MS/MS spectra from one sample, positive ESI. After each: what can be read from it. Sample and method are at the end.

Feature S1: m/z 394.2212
strong (>30%): 209.117 [C12H17O3+ loss of C9H15NO3] 135.080 [C9H11O+]
medium (5-30%): 323.106 220.990 186.091 [C12H12NO+] 171.104 169.088 136.050 86.097 84.081
weak (<5%): 306.079 250.016 210.120 172.075 [C11H10NO+]
Result: Likely Bisphenol A bis(2,3-dihydroxypropyl) ether, CC(C)(c1ccc(OCC(O)CO)cc1)c1ccc(OCC(O)CO)cc1 or a close isomer (C21H28O6, [M+NH4]+). Likely class: Benzene and substituted derivatives. (p = 0.78). Observed at 12.7 min.
Structure candidates for C21H28O6 [M+NH4]+, most likely first: Bisphenol A bis(2,3-dihydroxypropyl) ether, CC(C)(c1ccc(OCC(O)CO)cc1)c1ccc(OCC(O)CO)cc1: 43% | none of these: 57%

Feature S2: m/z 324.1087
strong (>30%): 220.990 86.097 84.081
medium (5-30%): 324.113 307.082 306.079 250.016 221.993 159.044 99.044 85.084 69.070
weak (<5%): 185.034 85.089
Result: Best ion formula, uncertain: C15H19N2O4S+. What was isolated is the M+1 isotope of that ion. (p = 0.58). Observed at 12.3 min.

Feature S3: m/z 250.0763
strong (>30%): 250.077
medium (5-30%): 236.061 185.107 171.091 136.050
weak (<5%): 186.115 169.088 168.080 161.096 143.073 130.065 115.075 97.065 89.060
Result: Low-mass fragments fit 136.050 C6H6N3O+, 115.075 C6H11O2+, 97.065 C6H9O+, 89.060 C4H9O2+. No formula scored well. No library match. Observed at 11.9 min.

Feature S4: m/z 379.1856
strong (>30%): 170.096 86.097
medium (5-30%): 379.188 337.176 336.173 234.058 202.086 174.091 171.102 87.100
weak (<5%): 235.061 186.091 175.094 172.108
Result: Likely formula C19H27N3O3S ([M+H]+, ion C19H28N3O3S+). What was isolated is the M+1 isotope of that ion. (p = 0.70). Observed at 13.8 min.

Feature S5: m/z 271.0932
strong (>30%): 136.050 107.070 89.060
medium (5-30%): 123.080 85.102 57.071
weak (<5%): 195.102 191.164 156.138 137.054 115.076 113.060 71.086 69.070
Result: Best ion formula, uncertain: C12H11N6O2+. Another ion of the same compound would help confirm this. Observed at 12.8 min.

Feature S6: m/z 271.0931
strong (>30%): 136.050 [C6H6N3O+ loss of C6H5N3O]
medium (5-30%): 156.138 129.102 107.070 89.060 57.071
weak (<5%): 195.102 167.993 137.054 123.081 103.075 85.102 71.086 69.070
Result: Best ion formula, uncertain: C12H11N6O2+. Another ion of the same compound would help confirm this. (p = 0.86). Observed at 12.3 min.

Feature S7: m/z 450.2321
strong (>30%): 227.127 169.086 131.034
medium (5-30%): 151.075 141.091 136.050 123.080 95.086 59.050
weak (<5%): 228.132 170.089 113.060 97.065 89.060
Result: Low-mass fragments fit 136.050 C6H6N3O+, 123.080 C8H11O+, 95.086 C7H11+. No formula scored well. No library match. Observed at 12.9 min.

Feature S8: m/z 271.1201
strong (>30%): 136.050 107.070 [C4H11O3+ loss of C6H12O3S] 89.060 [C4H9O2+ loss of C6H14O4S]
medium (5-30%): 85.102 [C6H13+ loss of C4H10O6S] 57.071 [C4H9+]
weak (<5%): 137.054 135.081 124.991 123.081 121.101 115.076 108.074 97.065 69.071
Result: [M+H]+ of C10H22O6S; best candidate, uncertain: 2-(2-hexoxyethoxy)ethyl hydrogen sulfate, CCCCCCOCCOCCOS(=O)(=O)O. This scan alone may not settle the call. (p = 0.63). Observed at 13.0 min.
Structure candidates for C10H22O6S [M+H]+, most likely first: 2-(2-hexoxyethoxy)ethyl hydrogen sulfate, CCCCCCOCCOCCOS(=O)(=O)O: 63% | none of these: 37%

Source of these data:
Source given for the study: environmental samples
Method: carboxylic derivatization
Dataset: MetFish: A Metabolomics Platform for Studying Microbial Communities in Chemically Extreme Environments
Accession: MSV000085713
